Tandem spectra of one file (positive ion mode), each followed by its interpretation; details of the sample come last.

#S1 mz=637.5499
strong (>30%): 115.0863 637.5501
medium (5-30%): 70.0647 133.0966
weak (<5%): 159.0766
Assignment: Fragments: 159.0766 C6H11N2O3+, 133.0966 C5H13N2O2+, 115.0863 C5H11N2O+, 70.0647 C4H8N+. Ion C38H73N2O5+, likely [M+H]+ of C38H72N2O5; structure open. Likely class: Carboxylic acids and derivatives. Confidence 0.97. Observed at 23.6 min.
Possible structures for C38H72N2O5 [M+H]+ (probability): CCCCCCCCC=CCCCCCCCC(=O)OC(CCCCCCC)CCCCCCC(=O)NC(CCCN)C(=O)O 12% | CCCCCCC=CCCCCCCCC(=O)OC(CCCCCCCC)CCCCCCCC(=O)NC(CCCN)C(=O)O 4% | CCCCCCCCC=CCCCCCCCC(=O)OC(CCCCCCCCCCCC)CC(=O)NC(CCCN)C(=O)O (in silico) 4% | CCCCCCCCC=CCCCCCCCCCC(=O)OC(CCCCCC)CCCCCC(=O)NC(CCCN)C(=O)O 3% | none of these 77%

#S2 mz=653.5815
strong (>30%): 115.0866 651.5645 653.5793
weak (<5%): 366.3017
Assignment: Assigned ions: 366.3017 C22H40NO3+, 115.0866 C5H11N2O+. [M+H]+ of C39H76N2O5; a weak lead is 5-amino-2-(9-dodecanoyloxydocosanoylamino)pentanoic acid, CCCCCCCCCCCCCC(CCCCCCCC(=O)NC(CCCN)C(=O)O)OC(=O)CCCCCCCCCCC or something close to it. Likely class: Carboxylic acids and derivatives. Confidence 0.50. Observed at 23.7 min.
Possible structures for C39H76N2O5 [M+H]+ (probability): 5-amino-2-(9-undecanoyloxytricosanoylamino)pentanoic acid, CCCCCCCCCCCCCCC(CCCCCCCC(=O)NC(CCCN)C(=O)O)OC(=O)CCCCCCCCCC 22% | 5-amino-2-(9-decanoyloxytetracosanoylamino)pentanoic acid, CCCCCCCCCCCCCCCC(CCCCCCCC(=O)NC(CCCN)C(=O)O)OC(=O)CCCCCCCCC 7% | 5-amino-2-(9-dodecanoyloxydocosanoylamino)pentanoic acid, CCCCCCCCCCCCCC(CCCCCCCC(=O)NC(CCCN)C(=O)O)OC(=O)CCCCCCCCCCC 6% | 5-amino-2-(9-tridecanoyloxyhenicosanoylamino)pentanoic acid, CCCCCCCCCCCCC(=O)OC(CCCCCCCCCCCC)CCCCCCCC(=O)NC(CCCN)C(=O)O 5% | 5-amino-2-(9-tetradecanoyloxyicosanoylamino)pentanoic acid, CCCCCCCCCCCCCC(=O)OC(CCCCCCCCCCC)CCCCCCCC(=O)NC(CCCN)C(=O)O 5% | none of these 55%

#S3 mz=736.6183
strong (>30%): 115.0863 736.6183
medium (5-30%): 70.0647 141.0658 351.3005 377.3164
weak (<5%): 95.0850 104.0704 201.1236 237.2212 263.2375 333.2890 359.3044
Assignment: Ranked ion formulas (unconfirmed): C43H82N3O6+ 0.20. Low-mass fragments fit 141.0658 C6H9N2O2+, 115.0863 C5H11N2O+, 70.0647 C4H8N+. Observed at 23.6 min.

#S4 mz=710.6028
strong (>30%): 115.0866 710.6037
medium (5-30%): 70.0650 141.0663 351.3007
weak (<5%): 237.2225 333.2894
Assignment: Best ion formula, uncertain: C41H80N3O6+. Confidence 0.60. Observed at 23.8 min.

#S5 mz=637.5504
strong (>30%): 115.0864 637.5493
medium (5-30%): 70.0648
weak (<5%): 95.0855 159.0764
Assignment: Main product ions: 115.0864 C5H11N2O+, 70.0648 C4H8N+. Ion C38H73N2O5+, likely [M+H]+ of C38H72N2O5; structure open. Likely class: Carboxylic acids and derivatives. Confidence 0.97. Observed at 23.6 min.
Possible structures for C38H72N2O5 [M+H]+ (probability): CCCCCCCCC=CCCCCCCCC(=O)OC(CCCCCCC)CCCCCCC(=O)NC(CCCN)C(=O)O 12% | CCCCCCC=CCCCCCCCC(=O)OC(CCCCCCCC)CCCCCCCC(=O)NC(CCCN)C(=O)O 4% | CCCCCCCCC=CCCCCCCCC(=O)OC(CCCCCCCCCCCC)CC(=O)NC(CCCN)C(=O)O (in silico) 4% | CCCCCCCCC=CCCCCCCCCCC(=O)OC(CCCCCC)CCCCCC(=O)NC(CCCN)C(=O)O 3% | none of these 77%

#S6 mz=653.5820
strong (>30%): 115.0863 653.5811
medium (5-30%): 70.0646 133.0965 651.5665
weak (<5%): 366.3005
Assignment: Ion C39H77N2O5+, likely [M+H]+ of C39H76N2O5; structure open. Likely class: Carboxylic acids and derivatives. Confidence 0.99. Observed at 23.7 min.
Possible structures for C39H76N2O5 [M+H]+ (probability): CCCCCCCCCCCCCCCCC(=O)OC(CCCCCCCCCCCCCC)CC(=O)NC(CCCN)C(=O)O 15% | CC(C)CCCCCCCCCCCCCC(=O)OC(CCCCCCCCCCCC(C)C)CC(=O)NC(CCCN)C(=O)O (in silico) 6% | CCCCCCCCCCCCCCCCC(=O)OC(CCCCCCCC)CCCCCCCC(=O)NC(CCCN)C(=O)O 3% | none of these 76%

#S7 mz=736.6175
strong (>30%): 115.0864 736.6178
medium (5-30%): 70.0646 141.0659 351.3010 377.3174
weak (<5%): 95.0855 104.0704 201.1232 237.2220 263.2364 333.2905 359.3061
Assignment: Low-mass fragments fit 141.0659 C6H9N2O2+, 115.0864 C5H11N2O+, 70.0646 C4H8N+. Observed at 23.6 min.

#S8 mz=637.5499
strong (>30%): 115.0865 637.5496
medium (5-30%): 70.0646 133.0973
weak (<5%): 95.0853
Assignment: Ion C38H73N2O5+, likely [M+H]+ of C38H72N2O5; structure open. Confidence 0.97. Observed at 23.6 min.
Possible structures for C38H72N2O5 [M+H]+ (probability): CCCCCCCCC=CCCCCCCCC(=O)OC(CCCCCCC)CCCCCCC(=O)NC(CCCN)C(=O)O 12% | CCCCCCC=CCCCCCCCC(=O)OC(CCCCCCCC)CCCCCCCC(=O)NC(CCCN)C(=O)O 4% | CCCCCCCCC=CCCCCCCCC(=O)OC(CCCCCCCCCCCC)CC(=O)NC(CCCN)C(=O)O (in silico) 4% | CCCCCCCCC=CCCCCCCCCCC(=O)OC(CCCCCC)CCCCCC(=O)NC(CCCN)C(=O)O 3% | none of these 77%

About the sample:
Sample origin: Vibrio
MS platform: impact II
Preparation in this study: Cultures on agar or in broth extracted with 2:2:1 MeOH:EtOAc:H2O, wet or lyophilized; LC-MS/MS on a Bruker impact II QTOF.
Extract: Wet
Strain: MCA32
Medium: agar
Data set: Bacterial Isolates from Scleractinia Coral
